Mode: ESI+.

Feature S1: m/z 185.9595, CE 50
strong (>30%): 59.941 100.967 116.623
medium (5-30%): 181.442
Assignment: Reads as inorganic or metal-containing ion. A better scan would help confirm this. The spectrum may be mixed. Eluted at 9.2 min.

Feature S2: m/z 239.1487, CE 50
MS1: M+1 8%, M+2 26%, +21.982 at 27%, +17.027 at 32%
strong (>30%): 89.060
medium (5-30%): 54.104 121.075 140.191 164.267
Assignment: Composition C10H23O6+; not identified further. A better scan would help confirm this. Eluted at 9.2 min.

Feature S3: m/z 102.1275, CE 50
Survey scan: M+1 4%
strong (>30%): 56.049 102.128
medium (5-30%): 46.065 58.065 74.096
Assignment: Likely formula C6H15N ([M+H]+, ion C6H16N+). Eluted at 9.2 min.

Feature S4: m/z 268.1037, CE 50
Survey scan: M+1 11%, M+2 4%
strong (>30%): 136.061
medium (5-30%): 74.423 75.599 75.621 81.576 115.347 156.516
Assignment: Composition C10H14N5O4+; not identified further. A better scan would help confirm this. Eluted at 9.2 min.
Possible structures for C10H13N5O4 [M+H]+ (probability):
2-(hydroxymethyl)-5-(2-imino-1H-purin-9-yl)oxolane-3,4-diol, N=c1nc2c(c[nH]1)ncn2C1OC(CO)C(O)C1O, p=0.13
Adenosine, Nc1ncnc2c1ncn2C1OC(CO)C(O)C1O, p=0.04
2-(6-aminopurin-9-yl)oxane-3,4,5-triol, Nc1ncnc2c1ncn2C1OCC(O)C(O)C1O, p=0.04
something else, p=0.79
Peak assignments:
136.061: C5H6N5+

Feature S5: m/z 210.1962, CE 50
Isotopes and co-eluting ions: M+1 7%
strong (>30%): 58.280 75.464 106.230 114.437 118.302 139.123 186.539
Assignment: Composition C12H24N3+; not identified further. A better scan would help confirm this. Much of the strong signal is not assigned to this ion. Eluted at 9.2 min.

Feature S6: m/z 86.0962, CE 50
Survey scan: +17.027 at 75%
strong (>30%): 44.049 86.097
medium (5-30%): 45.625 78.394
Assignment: Composition C5H12N+; not identified further. A better scan would help confirm this. Eluted at 9.2 min.

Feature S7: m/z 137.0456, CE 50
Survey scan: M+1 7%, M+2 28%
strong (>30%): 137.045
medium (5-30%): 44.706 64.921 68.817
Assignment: Composition C5H5N4O+; not identified further. A better scan would help confirm this. Eluted at 9.2 min.

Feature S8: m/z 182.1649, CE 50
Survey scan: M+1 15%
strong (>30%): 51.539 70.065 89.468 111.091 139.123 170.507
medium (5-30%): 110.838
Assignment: Composition C10H20N3+; not identified further. Eluted at 9.2 min.
Peak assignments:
70.065: C4H8N+
111.091: C6H11N2+
139.123: C8H15N2+

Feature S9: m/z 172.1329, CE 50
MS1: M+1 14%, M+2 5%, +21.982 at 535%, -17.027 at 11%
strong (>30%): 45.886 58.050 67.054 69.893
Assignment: Composition C9H18NO2+; not identified further. Much of the strong signal is not assigned to this ion. Eluted at 9.2 min.

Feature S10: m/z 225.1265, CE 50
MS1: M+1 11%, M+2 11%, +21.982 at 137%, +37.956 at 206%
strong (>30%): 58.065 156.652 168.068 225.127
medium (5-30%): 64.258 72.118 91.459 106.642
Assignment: Composition C8H21N2O3S+; not identified further. Eluted at 9.2 min.

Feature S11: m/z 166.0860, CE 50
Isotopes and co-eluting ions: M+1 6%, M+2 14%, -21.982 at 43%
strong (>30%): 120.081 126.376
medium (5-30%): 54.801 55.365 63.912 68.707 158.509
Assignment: Composition C9H12NO2+; not identified further. A better scan would help confirm this. Much of the strong signal is not assigned to this ion. Eluted at 9.2 min.

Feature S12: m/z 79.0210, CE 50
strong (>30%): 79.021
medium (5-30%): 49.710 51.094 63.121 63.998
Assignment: Composition C2H7OS+; not identified further. A better scan would help confirm this. Eluted at 9.2 min.

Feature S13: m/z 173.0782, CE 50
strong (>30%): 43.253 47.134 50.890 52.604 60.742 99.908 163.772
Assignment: Composition C6H14NaO4+; not identified further. Another ion of the same compound would help confirm this. Much of the strong signal is not assigned to this ion. The spectrum may be mixed. Eluted at 9.2 min.

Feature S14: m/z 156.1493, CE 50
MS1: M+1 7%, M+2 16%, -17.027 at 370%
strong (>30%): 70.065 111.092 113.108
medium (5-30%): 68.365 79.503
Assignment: Composition C8H18N3+; not identified further. Eluted at 9.2 min.
Peak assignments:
70.065: C4H8N+
111.092: C6H11N2+
113.108: C6H13N2+

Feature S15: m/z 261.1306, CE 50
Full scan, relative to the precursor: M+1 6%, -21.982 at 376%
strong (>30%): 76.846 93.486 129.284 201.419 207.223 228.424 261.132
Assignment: Tentative composition C10H22NaO6+. Another ion of the same compound would help confirm this. Much of the strong signal is not assigned to this ion. Eluted at 9.2 min.

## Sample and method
Mass spectrometer: Thermo Orbitrap Exploris 240
Run type: pooled QC
Run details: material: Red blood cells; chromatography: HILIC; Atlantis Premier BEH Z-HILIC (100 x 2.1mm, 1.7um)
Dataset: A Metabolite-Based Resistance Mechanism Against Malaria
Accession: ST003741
